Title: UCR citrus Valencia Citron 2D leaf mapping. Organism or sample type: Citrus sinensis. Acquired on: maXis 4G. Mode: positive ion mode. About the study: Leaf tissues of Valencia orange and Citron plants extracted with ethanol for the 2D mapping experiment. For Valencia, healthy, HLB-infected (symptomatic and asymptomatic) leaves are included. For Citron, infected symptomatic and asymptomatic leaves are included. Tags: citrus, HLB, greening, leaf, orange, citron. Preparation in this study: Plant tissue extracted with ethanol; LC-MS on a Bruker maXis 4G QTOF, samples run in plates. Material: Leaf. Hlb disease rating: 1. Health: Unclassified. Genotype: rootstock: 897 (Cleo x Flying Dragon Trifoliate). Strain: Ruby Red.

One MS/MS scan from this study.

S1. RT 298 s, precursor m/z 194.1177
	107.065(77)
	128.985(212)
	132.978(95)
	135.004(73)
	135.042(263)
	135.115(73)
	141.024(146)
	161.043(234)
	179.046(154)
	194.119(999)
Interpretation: Best ion formula, uncertain: C11H16NO2+. A better scan would help confirm this.
